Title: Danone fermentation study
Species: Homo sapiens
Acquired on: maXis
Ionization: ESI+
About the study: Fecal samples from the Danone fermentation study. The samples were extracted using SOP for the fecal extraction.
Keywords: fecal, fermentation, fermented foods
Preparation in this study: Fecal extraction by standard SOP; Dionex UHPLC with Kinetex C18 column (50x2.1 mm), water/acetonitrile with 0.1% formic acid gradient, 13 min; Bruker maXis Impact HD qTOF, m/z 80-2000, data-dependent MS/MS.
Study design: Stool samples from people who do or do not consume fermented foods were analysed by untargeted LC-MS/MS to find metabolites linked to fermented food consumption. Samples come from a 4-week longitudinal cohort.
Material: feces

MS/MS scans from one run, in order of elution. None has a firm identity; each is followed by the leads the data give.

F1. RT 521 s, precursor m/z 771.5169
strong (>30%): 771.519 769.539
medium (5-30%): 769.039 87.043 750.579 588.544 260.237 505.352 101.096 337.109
Small ions: 101.096 C6H13O+, 87.043 C4H7O2+.

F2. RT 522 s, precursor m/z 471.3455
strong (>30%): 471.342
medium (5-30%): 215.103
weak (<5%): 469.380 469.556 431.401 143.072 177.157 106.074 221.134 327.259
Best ion formula, uncertain: C28H48NaO4+. A better scan would help confirm this.

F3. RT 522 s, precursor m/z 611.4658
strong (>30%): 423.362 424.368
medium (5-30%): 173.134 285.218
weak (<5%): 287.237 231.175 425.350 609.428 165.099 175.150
Best ion formula, uncertain: C39H63O5+.
Possible structures for C39H62O5 [M+H]+ (probability): C=CC1C2CCC(O2)C1C(O)OC1CCC2(C)C(CCC3(C)C2CC=C2C4CC(C)(C(O)OC)CCC4(C)CCC23C)C1C (0.15); other (0.85)
Assigned peaks: m/z 423.362 C30H47O+ (loss of C9H16O4); m/z 287.237 C20H31O+; m/z 231.175 C16H23O+

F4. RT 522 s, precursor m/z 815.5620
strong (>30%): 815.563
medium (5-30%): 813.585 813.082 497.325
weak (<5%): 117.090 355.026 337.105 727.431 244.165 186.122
Best ion formula, uncertain: C42H82NNaO10P+. What was isolated is the M+1 isotope of that ion.

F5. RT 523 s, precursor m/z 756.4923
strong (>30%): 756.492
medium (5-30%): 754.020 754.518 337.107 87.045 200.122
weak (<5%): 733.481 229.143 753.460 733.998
Best ion formula, uncertain: C40H70NO12+. A better scan would help confirm this.

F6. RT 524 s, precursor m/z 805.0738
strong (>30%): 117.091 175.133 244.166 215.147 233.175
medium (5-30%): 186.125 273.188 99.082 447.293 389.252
Small ions: 117.091 C6H13O2+.

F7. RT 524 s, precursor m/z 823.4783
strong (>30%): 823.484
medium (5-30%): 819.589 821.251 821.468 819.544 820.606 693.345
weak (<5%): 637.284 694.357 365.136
Best ion formula, uncertain: C42H72NaO14+. A better scan would help confirm this.

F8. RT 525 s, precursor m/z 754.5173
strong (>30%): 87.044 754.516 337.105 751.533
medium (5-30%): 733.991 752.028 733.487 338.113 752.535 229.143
Small ions: 87.044 C4H7O2+.
